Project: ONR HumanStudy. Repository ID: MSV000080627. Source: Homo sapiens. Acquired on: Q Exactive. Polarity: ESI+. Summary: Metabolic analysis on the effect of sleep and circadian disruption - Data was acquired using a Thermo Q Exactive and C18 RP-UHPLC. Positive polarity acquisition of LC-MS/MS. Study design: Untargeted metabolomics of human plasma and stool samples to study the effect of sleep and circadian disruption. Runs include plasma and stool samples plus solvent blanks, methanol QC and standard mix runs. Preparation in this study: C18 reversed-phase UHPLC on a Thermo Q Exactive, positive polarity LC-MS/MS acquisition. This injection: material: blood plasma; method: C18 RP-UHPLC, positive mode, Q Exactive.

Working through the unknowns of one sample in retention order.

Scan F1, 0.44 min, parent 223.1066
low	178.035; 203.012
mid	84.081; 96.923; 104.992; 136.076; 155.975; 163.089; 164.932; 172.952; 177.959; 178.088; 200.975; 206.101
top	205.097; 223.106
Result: Precursor loses H2O to 205.097. Small ions: 84.081 C5H10N+. Commonly read as 84.081 (lysine or pipecolate immonium), though other structures fit. Ranked ion formulas (unconfirmed): C11H15N2O3+ (score 0.77, explains 31%). If right, neutral C11H14N2O3, [M+H]+. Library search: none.

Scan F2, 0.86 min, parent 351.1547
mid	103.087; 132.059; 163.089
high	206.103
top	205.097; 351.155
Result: Precursor loses C6H10O4 to 205.097. Small ions: 103.087 C4H11N2O+. Formula: undetermined. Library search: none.

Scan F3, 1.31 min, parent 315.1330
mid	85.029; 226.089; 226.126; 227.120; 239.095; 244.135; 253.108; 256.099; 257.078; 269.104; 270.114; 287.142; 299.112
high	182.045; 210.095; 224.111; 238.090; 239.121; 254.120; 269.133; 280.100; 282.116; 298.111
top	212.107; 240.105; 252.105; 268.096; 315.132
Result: Tentative composition C17H19N2O4+. The call may need more than this one scan.

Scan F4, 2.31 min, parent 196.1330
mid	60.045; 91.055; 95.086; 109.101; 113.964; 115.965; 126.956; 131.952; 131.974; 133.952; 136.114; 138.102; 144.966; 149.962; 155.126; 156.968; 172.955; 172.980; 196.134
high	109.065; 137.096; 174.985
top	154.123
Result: Precursor loses C2H2O to 154.123. Ion formula C11H18NO2+; adduct and structure open. A better scan would help confirm this.

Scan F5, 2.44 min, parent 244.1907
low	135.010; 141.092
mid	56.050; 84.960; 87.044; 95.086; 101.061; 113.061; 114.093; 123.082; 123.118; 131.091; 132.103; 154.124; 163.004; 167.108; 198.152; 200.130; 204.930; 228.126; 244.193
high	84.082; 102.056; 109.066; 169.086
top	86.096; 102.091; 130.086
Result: Likely formula C13H25NO3 ([M+H]+, ion C13H26NO3+).

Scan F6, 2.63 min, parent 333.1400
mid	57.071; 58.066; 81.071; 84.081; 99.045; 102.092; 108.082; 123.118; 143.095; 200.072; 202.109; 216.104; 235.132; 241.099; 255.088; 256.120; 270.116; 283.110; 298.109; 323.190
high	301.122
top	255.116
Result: Small ions: 123.118 C9H15+, 102.092 C5H12NO+, 84.081 C5H10N+, 81.071 C6H9+, 57.071 C4H9+. Formula: undetermined. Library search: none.

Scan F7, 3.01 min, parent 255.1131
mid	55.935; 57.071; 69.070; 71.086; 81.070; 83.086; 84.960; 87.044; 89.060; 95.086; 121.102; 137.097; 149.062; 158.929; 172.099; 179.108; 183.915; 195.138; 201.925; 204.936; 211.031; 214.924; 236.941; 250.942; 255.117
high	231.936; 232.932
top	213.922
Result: Small ions: 121.102 C9H13+, 95.086 C7H11+, 83.086 C6H11+, 81.070 C6H9+, 57.071 C4H9+. Formula: undetermined. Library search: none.

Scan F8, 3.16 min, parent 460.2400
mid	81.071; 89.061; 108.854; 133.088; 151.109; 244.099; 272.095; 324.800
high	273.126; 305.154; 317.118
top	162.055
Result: Small ions: 89.061 C4H9O2+, 81.071 C6H9+. Commonly read as 89.061 (polyethylene glycol unit), though other structures fit. Formula: undetermined. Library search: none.

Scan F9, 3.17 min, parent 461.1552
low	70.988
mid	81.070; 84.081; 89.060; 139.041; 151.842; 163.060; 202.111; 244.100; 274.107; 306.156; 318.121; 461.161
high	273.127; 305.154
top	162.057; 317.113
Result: Small ions: 89.060 C4H9O2+, 84.081 C5H10N+, 81.070 C6H9+. Formula: undetermined. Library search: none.

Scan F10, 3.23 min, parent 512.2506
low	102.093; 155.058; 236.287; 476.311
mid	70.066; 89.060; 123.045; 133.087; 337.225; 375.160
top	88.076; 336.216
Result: Small ions: 123.045 C7H7O2+, 89.060 C4H9O2+, 88.076 C4H10NO+, 70.066 C4H8N+. Commonly read as 70.066 (proline immonium), though other structures fit. Formula: undetermined. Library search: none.

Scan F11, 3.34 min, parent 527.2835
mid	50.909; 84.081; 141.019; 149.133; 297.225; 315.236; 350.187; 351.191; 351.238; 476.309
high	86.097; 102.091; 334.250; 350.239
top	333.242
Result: Small ions: 149.133 C11H17+, 86.097 C5H12N+, 84.081 C5H10N+. Commonly read as 86.097 (leucine or isoleucine immonium), though other structures fit. Formula: undetermined. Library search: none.

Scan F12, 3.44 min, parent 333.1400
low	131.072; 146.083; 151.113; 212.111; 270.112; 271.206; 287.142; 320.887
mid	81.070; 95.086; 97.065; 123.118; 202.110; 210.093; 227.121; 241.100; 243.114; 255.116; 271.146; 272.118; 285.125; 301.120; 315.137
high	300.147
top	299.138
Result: Small ions: 123.118 C9H15+, 97.065 C6H9O+, 95.086 C7H11+, 81.070 C6H9+. Formula: undetermined. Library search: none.

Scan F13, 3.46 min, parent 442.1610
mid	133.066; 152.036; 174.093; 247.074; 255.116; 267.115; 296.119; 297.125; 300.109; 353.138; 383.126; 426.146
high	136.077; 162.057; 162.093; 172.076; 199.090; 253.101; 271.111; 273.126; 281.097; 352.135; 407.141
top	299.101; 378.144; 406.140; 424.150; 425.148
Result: Precursor loses H2O to 424.150, 2 H2O to 406.140, CH2O2 + H2O to 378.144. Formula: undetermined. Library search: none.

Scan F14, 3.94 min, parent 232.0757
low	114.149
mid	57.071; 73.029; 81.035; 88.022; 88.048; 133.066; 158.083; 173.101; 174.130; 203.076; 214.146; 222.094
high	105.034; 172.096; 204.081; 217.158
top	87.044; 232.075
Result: Precursor loses CO to 204.081. Tentative composition C16H10NO+. The call may need more than this one scan.

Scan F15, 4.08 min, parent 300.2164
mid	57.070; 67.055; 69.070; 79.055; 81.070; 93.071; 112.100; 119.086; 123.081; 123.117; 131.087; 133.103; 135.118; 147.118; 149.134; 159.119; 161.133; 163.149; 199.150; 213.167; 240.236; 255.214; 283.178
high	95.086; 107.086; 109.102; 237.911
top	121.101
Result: Tentative composition C16H30NO4+.

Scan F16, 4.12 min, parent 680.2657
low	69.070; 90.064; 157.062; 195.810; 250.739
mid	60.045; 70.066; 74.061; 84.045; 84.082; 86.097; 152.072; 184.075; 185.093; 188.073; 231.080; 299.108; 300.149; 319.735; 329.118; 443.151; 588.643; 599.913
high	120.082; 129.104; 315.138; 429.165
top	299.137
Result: Small ions: 86.097 C5H12N+, 84.082 C5H10N+, 84.045 C4H6NO+, 74.061 C3H8NO+, 70.066 C4H8N+. Commonly read as 84.082 (lysine or pipecolate immonium), 70.066 (proline immonium), though other structures fit. Formula: undetermined. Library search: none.

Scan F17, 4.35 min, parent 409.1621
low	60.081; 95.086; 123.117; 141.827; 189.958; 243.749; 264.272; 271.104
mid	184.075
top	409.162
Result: Small ions: 123.117 C9H15+, 95.086 C7H11+, 60.081 C3H10N+. Formula: undetermined. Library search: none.

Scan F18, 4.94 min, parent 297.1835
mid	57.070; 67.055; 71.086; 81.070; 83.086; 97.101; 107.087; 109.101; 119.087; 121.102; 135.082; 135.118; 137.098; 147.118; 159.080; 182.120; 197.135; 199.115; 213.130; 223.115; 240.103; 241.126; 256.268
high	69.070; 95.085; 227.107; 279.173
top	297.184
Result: Precursor loses H2O to 279.173. [M+H-H2O]+ of C20H26O3; best candidate, uncertain: 4-Oxoretinoic acid, CC(C=CC1=C(C)C(=O)CCC1(C)C)=CC=CC(C)=CC(=O)O.
Ranked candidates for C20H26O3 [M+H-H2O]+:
4-Oxoretinoic acid, CC(C=CC1=C(C)C(=O)CCC1(C)C)=CC=CC(C)=CC(=O)O: 0.58
other: 0.42

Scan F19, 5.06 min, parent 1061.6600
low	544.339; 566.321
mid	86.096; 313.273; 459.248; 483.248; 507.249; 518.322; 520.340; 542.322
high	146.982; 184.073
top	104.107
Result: Tentative composition C52H100N2NaO14P2+.
